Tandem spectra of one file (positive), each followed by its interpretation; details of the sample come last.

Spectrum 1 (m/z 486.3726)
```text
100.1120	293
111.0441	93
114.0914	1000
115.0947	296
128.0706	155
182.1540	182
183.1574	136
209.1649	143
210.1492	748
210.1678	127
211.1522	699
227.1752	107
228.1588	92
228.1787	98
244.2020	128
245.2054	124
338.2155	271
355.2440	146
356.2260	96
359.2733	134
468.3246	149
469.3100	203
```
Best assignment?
Ion C25H49N4O5+, likely [M+H]+ of C25H48N4O5; structure open. What was isolated is the M+1 isotope of that ion. RT = 4.5 min

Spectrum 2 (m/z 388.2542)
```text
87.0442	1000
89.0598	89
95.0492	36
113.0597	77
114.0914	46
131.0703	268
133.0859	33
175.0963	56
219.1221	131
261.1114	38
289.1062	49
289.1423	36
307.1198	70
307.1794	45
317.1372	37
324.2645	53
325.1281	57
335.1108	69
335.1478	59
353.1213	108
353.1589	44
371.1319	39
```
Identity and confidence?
Tentatively Octaethylene glycol, OCCOCCOCCOCCOCCOCCOCCOCCO (C16H34O9, [M+NH4]+). RT = 4.4 min.
Annotated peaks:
m/z 175.0963 C8H15O4+
m/z 131.0703 C6H11O3+
m/z 113.0597 C6H9O2+
m/z 89.0598 C4H9O2+
m/z 87.0442 C4H7O2+
Structure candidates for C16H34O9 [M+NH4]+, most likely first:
Octaethylene glycol, OCCOCCOCCOCCOCCOCCOCCOCCO (56%)
other (44%)

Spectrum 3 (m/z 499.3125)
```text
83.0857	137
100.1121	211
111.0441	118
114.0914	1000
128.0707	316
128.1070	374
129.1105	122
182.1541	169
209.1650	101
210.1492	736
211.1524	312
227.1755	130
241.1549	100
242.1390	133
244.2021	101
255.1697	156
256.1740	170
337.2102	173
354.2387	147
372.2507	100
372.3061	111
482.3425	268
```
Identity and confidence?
Tentative composition C24H43N4O7+. This ion alone may not settle the call. RT = 4.5 min.
Annotated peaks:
m/z 354.2387 C18H32N3O4+ loss of C6H11NO3
m/z 255.1697 C13H23N2O3+
m/z 244.2021 C12H26N3O2+
m/z 242.1390 C12H20NO4+
m/z 241.1549 C12H21N2O3+
m/z 227.1755 C12H23N2O2+
m/z 210.1492 C12H20NO2+
m/z 209.1650 C12H21N2O+
m/z 182.1541 C11H20NO+
m/z 128.1070 C7H14NO+
m/z 128.0707 C6H10NO2+
m/z 114.0914 C6H12NO+
m/z 111.0441 C6H7O2+
m/z 100.1121 C6H14N+
m/z 83.0857 C6H11+

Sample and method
Source given for the study: environmental samples
Acquired on: Q Exactive
Study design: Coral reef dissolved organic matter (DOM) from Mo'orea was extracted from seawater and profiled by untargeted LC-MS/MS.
Method: Q Exactive LC-MS/MS, PPL extract
Material: seawater DOM (PPL extract)
Setting: coral reef, Mo'orea
Data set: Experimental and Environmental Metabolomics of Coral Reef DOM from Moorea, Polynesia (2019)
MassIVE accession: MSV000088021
